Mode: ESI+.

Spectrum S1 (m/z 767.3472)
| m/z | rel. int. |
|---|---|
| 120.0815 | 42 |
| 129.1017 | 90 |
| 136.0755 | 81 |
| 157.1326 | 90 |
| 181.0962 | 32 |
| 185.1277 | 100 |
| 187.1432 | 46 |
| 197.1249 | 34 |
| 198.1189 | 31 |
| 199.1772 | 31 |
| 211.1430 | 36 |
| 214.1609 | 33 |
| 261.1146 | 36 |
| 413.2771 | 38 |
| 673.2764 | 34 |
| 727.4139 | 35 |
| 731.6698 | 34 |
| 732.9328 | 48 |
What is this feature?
Formula: undetermined. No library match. Elutes at 5.9 min.

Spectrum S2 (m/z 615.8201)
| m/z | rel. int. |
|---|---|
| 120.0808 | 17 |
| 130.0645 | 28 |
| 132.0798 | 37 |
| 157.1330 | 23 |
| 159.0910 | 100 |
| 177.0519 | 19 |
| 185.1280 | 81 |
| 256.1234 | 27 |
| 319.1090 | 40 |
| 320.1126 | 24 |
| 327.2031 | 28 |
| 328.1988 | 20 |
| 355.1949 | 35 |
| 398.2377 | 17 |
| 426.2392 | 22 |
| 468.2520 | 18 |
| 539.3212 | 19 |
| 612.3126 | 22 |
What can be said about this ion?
Fragments with one fitting formula: 159.0910 C10H11N2+, 132.0798 C9H10N+, 130.0645 C9H8N+. Formula: undetermined. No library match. Elutes at 5.9 min.

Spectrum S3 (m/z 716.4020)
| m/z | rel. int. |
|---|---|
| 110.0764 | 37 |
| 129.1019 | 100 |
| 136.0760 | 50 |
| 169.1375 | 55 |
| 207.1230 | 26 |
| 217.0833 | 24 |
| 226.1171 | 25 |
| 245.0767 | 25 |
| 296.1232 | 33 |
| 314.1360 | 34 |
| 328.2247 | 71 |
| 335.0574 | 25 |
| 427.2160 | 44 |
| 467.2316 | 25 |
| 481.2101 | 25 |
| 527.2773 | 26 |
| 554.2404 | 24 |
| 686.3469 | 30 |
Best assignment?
Fragments with one fitting formula: 136.0760 C8H10NO+. Formula: undetermined. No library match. Elutes at 6.0 min.

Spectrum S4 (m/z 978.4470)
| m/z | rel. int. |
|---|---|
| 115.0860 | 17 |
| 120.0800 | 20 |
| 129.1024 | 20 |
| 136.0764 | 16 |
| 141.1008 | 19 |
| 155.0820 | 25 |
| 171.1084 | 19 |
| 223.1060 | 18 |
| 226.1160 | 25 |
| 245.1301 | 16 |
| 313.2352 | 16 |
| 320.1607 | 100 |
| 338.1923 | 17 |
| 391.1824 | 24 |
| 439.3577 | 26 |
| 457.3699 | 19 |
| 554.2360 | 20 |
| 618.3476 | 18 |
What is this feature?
Fragments with one fitting formula: 136.0764 C8H10NO+, 115.0860 C5H11N2O+. Formula: undetermined. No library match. Elutes at 6.0 min.

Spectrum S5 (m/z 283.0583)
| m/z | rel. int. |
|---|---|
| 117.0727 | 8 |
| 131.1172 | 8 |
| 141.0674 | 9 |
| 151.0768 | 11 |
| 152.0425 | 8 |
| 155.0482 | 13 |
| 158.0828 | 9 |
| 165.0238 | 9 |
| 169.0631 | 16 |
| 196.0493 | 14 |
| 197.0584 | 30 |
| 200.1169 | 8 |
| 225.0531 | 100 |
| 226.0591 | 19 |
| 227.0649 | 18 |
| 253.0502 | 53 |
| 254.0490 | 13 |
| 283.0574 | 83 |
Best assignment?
Neutral losses: C3H2O3 to 197.0584. Formula: undetermined. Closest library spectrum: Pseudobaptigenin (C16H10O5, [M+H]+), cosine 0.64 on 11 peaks; too weak to name it. Elutes at 6.0 min.

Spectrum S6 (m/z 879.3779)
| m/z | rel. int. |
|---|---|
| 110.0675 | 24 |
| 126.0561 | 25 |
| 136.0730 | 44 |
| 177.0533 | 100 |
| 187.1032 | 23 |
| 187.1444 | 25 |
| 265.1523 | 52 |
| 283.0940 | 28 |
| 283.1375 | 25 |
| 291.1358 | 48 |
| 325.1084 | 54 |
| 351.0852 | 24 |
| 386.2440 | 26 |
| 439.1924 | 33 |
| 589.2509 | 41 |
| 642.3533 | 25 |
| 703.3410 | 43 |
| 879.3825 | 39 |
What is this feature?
Ion C48H55N4O12+, likely [M+H]+ of C48H54N4O12; structure open. A better scan would help confirm this. Elutes at 6.2 min.
Peak assignments: 879.3825 C48H55N4O12+ precursor; 386.2440 C22H32N3O3+; 283.1375 C11H23O8+; 283.0940 C15H13N3O3+•; 187.1444 C9H19N2O2+

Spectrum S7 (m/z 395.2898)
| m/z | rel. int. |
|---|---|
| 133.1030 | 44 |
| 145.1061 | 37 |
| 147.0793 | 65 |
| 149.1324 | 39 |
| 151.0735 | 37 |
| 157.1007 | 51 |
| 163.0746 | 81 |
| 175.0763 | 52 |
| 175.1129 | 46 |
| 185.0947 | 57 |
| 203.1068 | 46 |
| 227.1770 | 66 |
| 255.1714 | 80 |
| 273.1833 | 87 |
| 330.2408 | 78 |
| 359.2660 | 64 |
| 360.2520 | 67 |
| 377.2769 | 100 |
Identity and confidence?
Ion formula probably C22H39N2O4+. Elutes at 6.3 min.

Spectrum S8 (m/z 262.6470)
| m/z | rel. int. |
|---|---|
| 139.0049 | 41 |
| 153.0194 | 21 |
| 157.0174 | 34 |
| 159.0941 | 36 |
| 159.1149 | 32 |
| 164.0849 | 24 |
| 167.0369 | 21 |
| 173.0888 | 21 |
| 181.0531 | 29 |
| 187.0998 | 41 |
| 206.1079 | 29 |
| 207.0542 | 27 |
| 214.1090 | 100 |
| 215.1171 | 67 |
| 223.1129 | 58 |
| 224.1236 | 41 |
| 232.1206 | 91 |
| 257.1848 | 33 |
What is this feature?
Formula: undetermined. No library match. Elutes at 6.3 min.

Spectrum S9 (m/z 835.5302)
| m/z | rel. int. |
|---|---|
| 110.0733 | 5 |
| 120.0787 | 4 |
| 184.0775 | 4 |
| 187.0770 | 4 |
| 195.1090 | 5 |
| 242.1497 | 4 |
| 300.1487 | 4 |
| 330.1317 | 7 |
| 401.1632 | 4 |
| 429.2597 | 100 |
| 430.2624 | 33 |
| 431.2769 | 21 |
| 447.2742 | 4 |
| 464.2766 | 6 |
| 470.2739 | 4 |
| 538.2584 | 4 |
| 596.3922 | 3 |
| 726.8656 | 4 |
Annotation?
Ion formula probably C48H76NaO10+. Elutes at 6.6 min.
Peak assignments: 447.2742 C26H39O6+

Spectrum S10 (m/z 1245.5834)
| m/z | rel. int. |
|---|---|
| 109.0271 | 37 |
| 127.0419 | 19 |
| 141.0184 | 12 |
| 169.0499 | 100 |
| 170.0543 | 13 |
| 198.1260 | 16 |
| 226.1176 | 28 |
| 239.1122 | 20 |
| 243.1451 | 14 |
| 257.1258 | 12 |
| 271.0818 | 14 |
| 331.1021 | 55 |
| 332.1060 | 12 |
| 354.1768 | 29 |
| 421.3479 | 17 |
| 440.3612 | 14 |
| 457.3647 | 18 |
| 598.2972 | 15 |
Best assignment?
Ion formula probably C60H93O27+. Elutes at 6.7 min.
Peak assignments: 457.3647 C30H49O3+; 421.3479 C30H45O+; 331.1021 C14H19O9+; 271.0818 C12H15O7+; 239.1122 C9H19O7+; 169.0499 C8H9O4+; 141.0184 C6H5O4+
Chance of each structure for C60H92O27 [M+H]+: Soyasaponin Ah, CC(=O)OCC1OC(OC2C(O)COC(OC3C(O)C(C)(C)CC4C5=CCC6C7(C)CCC(OC8OC(C(=O)O)C(O)C(O)C8OC8OCC(O)C(O)C8O)C(C)(CO)C7CCC6(C)C5(C)CCC43C)C2O)C(OC(C)=O)C(OC(C)=O)C1OC(C)=O: 0.12; none of these: 0.88

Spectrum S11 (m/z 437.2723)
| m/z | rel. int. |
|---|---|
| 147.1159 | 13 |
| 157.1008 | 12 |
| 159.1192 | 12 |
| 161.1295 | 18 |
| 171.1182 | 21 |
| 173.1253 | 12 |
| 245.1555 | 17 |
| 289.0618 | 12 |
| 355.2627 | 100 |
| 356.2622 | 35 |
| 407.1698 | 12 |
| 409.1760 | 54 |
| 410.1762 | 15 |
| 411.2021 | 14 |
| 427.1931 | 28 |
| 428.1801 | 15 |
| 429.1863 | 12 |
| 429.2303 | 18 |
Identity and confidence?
Fragments with one fitting formula: 157.1008 C12H13+, 147.1159 C11H15+. Formula: undetermined. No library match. Elutes at 6.9 min.

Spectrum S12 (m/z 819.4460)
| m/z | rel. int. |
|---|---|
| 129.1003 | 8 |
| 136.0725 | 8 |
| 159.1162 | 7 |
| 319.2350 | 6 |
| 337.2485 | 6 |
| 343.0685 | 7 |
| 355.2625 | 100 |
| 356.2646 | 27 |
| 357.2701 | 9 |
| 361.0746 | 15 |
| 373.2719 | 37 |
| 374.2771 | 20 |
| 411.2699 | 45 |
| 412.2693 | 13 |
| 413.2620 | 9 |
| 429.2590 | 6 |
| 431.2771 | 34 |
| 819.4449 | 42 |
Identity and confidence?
Ion formula probably C42H68NaO14+. This ion alone may not settle the call. Elutes at 7.1 min.
Peak assignments: 819.4449 C42H68NaO14+ precursor; 337.2485 C22H34NaO+; 159.1162 C12H15+

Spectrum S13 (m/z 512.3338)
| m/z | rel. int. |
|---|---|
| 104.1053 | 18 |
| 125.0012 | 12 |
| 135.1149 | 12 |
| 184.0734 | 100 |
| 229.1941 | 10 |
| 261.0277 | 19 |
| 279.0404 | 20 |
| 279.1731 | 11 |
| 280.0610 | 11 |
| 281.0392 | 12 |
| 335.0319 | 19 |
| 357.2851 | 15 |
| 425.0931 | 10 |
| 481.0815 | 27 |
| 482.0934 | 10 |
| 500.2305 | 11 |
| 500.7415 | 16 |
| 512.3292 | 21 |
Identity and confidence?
Ion formula probably C24H51NO8P+. Elutes at 7.2 min.

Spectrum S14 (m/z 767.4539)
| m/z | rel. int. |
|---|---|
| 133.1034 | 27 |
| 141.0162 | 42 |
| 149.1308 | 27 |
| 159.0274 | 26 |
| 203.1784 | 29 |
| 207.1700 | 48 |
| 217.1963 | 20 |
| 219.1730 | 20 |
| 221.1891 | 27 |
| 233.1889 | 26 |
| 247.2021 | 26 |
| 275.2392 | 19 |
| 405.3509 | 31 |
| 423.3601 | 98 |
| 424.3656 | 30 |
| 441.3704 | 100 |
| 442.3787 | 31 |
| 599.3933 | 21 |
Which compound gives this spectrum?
Formula: undetermined. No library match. Elutes at 7.2 min.

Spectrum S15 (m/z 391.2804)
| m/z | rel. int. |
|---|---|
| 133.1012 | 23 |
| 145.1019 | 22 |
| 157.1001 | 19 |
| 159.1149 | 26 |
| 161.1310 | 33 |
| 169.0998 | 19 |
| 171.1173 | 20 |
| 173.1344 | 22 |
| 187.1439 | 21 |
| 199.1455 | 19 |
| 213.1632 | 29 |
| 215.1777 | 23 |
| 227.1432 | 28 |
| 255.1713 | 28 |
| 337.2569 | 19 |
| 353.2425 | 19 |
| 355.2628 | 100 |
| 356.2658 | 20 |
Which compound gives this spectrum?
Fragments with one fitting formula: 171.1173 C13H15+, 145.1019 C11H13+, 133.1012 C10H13+. Formula: undetermined. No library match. Elutes at 7.2 min.

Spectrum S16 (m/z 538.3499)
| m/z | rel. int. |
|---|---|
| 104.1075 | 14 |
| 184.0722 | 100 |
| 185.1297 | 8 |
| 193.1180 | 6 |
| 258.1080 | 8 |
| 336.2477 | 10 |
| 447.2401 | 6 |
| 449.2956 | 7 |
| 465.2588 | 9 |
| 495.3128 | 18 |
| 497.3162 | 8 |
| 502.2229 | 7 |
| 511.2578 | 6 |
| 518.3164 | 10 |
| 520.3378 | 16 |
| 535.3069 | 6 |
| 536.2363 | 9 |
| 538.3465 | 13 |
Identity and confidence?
Probably LPC 18:1;O, C26H52NO8P, as [M+H]+. Elutes at 7.2 min.
Peak assignments: 538.3465 C26H53NO8P+ precursor; 520.3378 C26H51NO7P+ loss of H2O; 465.2588 C22H42O8P+ loss of C4H11N; 258.1080 C8H21NO6P+; 184.0722 C5H15NO4P+; 104.1075 C5H14NO+

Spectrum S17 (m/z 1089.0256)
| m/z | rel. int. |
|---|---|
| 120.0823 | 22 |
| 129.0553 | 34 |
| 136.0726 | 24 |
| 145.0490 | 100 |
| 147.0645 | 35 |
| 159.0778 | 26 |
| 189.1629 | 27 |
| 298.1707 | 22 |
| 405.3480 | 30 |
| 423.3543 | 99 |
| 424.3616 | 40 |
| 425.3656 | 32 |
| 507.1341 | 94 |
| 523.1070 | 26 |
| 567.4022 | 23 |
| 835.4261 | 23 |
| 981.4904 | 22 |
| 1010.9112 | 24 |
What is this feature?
Fragments with one fitting formula: 129.0553 C6H9O3+. Formula: undetermined. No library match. Elutes at 7.4 min.

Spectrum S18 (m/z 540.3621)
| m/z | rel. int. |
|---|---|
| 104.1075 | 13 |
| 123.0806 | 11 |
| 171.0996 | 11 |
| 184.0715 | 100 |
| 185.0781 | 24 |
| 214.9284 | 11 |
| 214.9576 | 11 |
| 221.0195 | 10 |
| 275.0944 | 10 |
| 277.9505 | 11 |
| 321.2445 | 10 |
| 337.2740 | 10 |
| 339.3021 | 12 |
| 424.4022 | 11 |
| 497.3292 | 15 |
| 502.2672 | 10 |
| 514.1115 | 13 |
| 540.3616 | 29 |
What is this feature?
Fragments with one fitting formula: 123.0806 C8H11O+, 104.1075 C5H14NO+. Formula: undetermined. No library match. Elutes at 7.7 min.

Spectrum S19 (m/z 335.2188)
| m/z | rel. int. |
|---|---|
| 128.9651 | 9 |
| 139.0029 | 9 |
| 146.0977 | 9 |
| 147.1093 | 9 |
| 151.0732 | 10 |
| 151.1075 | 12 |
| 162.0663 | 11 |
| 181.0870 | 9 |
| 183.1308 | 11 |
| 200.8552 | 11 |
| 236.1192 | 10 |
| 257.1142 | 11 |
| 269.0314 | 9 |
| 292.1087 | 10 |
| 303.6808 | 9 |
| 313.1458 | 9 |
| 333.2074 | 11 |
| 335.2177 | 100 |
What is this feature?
Ion formula probably C18H32NaO4+. Elutes at 8.0 min.

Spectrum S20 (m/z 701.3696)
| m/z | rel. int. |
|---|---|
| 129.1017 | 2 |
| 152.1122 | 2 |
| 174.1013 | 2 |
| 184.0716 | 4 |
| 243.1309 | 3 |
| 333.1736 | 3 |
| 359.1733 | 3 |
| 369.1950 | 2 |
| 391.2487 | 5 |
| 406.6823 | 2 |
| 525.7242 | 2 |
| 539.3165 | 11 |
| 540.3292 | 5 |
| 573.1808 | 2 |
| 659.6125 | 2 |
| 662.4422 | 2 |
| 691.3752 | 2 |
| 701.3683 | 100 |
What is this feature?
Neutral losses: C6H10O5 to 539.3165. Candidate ion formulas, none certain: C41H48F3N4O3+ 0.49. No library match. Elutes at 8.4 min.

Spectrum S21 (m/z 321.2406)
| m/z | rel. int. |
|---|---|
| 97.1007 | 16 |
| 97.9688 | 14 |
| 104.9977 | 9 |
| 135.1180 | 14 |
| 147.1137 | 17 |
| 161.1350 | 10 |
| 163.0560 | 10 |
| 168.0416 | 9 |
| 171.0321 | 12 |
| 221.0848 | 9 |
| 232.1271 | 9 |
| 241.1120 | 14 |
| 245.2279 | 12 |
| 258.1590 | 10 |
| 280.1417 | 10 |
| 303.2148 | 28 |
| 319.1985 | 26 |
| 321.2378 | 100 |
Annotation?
Ion formula probably C18H34NaO3+. A better scan would help confirm this. Elutes at 9.1 min.

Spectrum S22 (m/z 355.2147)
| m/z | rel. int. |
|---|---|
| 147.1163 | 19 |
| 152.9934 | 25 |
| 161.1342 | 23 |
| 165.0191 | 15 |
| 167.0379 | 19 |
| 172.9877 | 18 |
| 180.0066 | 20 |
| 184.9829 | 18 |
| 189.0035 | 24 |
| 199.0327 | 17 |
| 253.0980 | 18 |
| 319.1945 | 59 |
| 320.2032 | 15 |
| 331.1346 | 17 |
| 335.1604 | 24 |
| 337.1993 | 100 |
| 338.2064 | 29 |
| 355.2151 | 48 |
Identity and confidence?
Neutral losses: 2 H2O to 319.1945. Fragments with one fitting formula: 147.1163 C11H15+. Formula: undetermined. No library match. Elutes at 9.2 min.

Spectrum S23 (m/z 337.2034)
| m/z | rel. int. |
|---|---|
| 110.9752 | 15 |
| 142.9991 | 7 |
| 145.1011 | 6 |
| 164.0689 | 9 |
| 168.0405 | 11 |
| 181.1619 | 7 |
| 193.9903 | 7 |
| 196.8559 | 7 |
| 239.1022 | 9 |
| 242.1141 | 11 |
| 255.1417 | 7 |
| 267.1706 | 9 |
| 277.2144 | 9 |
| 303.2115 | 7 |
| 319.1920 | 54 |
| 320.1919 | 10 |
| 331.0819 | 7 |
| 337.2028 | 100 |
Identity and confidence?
Neutral losses: H2O to 319.1920. Fragments with one fitting formula: 145.1011 C11H13+. Candidate ion formulas, none certain: C16H33O5S+ 0.13. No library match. Elutes at 9.2 min.

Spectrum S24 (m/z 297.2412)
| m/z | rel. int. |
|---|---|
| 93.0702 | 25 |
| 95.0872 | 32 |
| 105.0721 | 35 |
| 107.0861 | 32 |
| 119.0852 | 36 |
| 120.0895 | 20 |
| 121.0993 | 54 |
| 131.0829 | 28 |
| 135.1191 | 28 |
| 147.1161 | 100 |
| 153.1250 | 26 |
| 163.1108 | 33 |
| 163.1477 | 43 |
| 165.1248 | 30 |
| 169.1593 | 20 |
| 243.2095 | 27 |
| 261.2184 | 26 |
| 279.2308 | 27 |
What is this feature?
Ion formula probably C18H33O3+. This ion alone may not settle the call. Some main peaks are unassigned, so the spectrum may be mixed. Elutes at 9.5 min.

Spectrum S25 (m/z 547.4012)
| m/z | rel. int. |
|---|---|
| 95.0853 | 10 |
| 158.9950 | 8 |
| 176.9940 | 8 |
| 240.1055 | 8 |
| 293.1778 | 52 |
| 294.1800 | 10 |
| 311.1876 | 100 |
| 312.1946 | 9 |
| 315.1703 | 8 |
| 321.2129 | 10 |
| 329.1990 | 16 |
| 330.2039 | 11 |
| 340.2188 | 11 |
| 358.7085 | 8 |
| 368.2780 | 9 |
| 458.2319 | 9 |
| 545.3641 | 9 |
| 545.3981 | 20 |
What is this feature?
Fragments with one fitting formula: 95.0853 C7H11+. Formula: undetermined. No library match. Elutes at 10.7 min.

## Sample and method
Organism or sample type: Mus musculus
MS platform: maXis
Preparation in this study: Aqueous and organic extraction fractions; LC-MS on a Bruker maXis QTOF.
Sample metadata: extract: aqueous
Dataset: Mouse dataset
Tags: Mouse
Repository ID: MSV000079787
